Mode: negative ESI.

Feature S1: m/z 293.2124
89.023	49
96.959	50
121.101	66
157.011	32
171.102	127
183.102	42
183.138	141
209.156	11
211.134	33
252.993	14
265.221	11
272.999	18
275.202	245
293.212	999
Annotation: Not annotated. Observed at 450 s. Collision energy 40.

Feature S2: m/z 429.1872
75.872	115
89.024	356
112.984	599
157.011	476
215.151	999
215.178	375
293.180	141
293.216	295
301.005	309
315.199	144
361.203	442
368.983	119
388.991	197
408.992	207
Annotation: No confident match or formula. The spectrum may be mixed. Observed at 449 s. Collision energy 40.

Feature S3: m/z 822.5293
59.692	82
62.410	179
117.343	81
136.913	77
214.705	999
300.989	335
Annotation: Tentative composition C43H78NNaO10P-. This ion alone may not settle the call. Some main peaks are unassigned, so the spectrum may be mixed. Observed at 456 s. Collision energy 40.

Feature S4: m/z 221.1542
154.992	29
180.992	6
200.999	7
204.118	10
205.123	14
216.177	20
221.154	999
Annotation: Tentative composition C14H21O2-. A better scan would help confirm this. Observed at 455 s. Collision energy 40.

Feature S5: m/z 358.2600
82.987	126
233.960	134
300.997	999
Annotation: Tentative composition C19H36NO5-. Some main peaks are unassigned, so the spectrum may be mixed. The spectrum may be mixed. Observed at 449 s. Collision energy 40.

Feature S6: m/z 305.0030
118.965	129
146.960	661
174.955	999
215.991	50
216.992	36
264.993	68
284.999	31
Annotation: Reads as inorganic or metal-containing ion. Confidence 0.80. The spectrum may be mixed. Observed at 447 s. Collision energy 40.

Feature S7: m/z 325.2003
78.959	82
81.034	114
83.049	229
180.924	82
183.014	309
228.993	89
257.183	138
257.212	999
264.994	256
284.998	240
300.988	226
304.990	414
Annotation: No confident match or formula. The spectrum may be mixed. Observed at 447 s. Collision energy 40.

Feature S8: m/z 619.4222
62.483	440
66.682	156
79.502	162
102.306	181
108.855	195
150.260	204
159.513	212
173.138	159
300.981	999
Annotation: Tentative composition C36H59O8-. A better scan would help confirm this. Some main peaks are unassigned, so the spectrum may be mixed. Observed at 456 s. Collision energy 40.

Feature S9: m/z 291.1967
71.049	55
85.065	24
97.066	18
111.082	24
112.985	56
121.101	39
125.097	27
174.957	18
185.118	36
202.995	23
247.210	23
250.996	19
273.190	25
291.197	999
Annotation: No confident match or formula. Observed at 450 s. Collision energy 40.

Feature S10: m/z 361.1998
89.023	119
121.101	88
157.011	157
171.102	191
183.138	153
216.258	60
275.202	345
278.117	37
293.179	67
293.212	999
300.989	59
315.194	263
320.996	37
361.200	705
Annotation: No annotation. Observed at 450 s. Collision energy 40.

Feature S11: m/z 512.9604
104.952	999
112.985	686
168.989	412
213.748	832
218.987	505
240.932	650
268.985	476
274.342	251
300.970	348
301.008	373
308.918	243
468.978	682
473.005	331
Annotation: Reads as inorganic or metal-containing ion. Confidence 0.80. Observed at 447 s. Collision energy 40.

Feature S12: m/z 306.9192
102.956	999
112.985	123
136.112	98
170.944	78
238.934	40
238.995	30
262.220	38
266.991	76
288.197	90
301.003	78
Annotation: Likely salt cluster ion: C4H4O8ClNa4-. A better scan would help confirm this. Confidence 0.92. Observed at 455 s. Collision energy 40.

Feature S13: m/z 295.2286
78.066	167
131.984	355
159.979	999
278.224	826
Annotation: Tentative composition C18H31O3-. This ion alone may not settle the call. Some main peaks are unassigned, so the spectrum may be mixed. Observed at 455 s. Collision energy 40.

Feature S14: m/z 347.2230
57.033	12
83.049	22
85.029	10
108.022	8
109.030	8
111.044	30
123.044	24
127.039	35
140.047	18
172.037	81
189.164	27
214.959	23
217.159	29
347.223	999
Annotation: Not annotated. Observed at 451 s. Collision energy 40.

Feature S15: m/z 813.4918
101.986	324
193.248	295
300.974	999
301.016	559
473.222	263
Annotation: Tentative composition C43H74O12P-. This ion alone may not settle the call. Observed at 447 s. Collision energy 40.

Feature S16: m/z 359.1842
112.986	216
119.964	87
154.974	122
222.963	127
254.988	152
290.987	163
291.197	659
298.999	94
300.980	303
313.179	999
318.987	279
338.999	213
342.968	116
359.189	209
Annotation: Tentative composition C19H28NaO5-. This ion alone may not settle the call. The spectrum may be mixed. Observed at 451 s. Collision energy 40.

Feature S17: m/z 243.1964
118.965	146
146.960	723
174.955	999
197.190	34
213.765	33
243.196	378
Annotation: Reads as inorganic or metal-containing ion. Confidence 0.80. The spectrum may be mixed. Observed at 446 s. Collision energy 40.

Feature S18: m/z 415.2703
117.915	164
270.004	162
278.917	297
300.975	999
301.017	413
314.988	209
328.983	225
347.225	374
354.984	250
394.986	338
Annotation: Tentative composition C22H39O7-. A better scan would help confirm this. Some main peaks are unassigned, so the spectrum may be mixed. Observed at 450 s. Collision energy 40.

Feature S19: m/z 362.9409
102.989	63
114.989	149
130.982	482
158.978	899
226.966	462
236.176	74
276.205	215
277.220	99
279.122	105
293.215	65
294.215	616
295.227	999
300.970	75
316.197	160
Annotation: Reads as inorganic or metal-containing ion. A better scan would help confirm this. Confidence 0.78. The spectrum may be mixed. Observed at 455 s. Collision energy 40.

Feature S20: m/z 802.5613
78.917	92
78.959	129	O3P-
135.955	105
255.237	337
262.251	97	C18H32N-
263.927	115
279.232	999
300.988	476
490.544	99
742.546	164	C42H79O8P-•
Annotation: Likely the lipid PC 34:2 (C42H80NO8P, [M+HCOO]-). Confidence 0.80. Observed at 452 s. Collision energy 40.

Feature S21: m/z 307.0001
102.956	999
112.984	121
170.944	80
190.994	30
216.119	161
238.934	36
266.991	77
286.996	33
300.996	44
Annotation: Reads as inorganic or metal-containing ion. Confidence 0.80. The spectrum may be mixed. Observed at 447 s. Collision energy 40.

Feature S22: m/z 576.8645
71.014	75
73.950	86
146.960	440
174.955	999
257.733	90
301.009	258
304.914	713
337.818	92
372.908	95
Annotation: Reads as inorganic or metal-containing ion. Confidence 0.80. The spectrum may be mixed. Observed at 451 s. Collision energy 40.

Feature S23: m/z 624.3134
80.083	107
88.030	105
112.985	317	C2H2NaO4-
121.919	122
121.941	101
133.101	108	C10H13-
205.784	102
300.993	999	C5H11NaO11P-
333.906	122
Annotation: Tentative composition C26H52NNaO12P-. This ion alone may not settle the call. Confidence 0.67. Observed at 454 s. Collision energy 40.

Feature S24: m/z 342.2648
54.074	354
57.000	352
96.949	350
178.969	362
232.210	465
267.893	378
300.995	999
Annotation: Tentative composition C19H36NO4-. Some main peaks are unassigned, so the spectrum may be mixed. The spectrum may be mixed. Observed at 453 s. Collision energy 40.

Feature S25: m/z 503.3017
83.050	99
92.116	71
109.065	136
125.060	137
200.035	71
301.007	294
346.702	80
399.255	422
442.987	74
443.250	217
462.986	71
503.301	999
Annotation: No annotation. Observed at 446 s. Collision energy 40.

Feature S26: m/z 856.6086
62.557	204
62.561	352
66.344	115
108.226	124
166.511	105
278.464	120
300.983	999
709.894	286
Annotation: Tentative composition C47H87NO10P-. A better scan would help confirm this. Some main peaks are unassigned, so the spectrum may be mixed. Observed at 451 s. Collision energy 40.

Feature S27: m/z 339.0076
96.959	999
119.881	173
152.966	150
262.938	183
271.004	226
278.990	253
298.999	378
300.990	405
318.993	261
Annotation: Formula candidates: C8H11N4O7S2- (score 0.09, explains 63%). The spectrum may be mixed. Observed at 453 s. Collision energy 40.

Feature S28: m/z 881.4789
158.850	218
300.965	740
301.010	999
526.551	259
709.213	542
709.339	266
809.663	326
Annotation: Tentative composition C44H73F3O12P-. Observed at 449 s. Collision energy 40.

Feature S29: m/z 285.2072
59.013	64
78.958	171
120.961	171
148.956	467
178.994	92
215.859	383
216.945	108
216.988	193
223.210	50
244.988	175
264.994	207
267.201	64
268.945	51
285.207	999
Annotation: Tentative composition C16H29O4-. This ion alone may not settle the call. Some main peaks are unassigned, so the spectrum may be mixed. The spectrum may be mixed. Observed at 447 s. Collision energy 40.

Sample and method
Sample origin: Triticum aestivum
MS platform: Thermo Q Exactive HF-X Orbitrap
Study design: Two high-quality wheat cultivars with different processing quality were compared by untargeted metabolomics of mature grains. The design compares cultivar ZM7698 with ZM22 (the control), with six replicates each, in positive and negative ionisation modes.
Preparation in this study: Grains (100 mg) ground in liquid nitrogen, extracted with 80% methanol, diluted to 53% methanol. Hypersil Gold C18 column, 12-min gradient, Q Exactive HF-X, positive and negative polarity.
Material: grain
Strain: Zhengmai 7698
Extract: 80% methanol
Method: negative polarity, C18
Title: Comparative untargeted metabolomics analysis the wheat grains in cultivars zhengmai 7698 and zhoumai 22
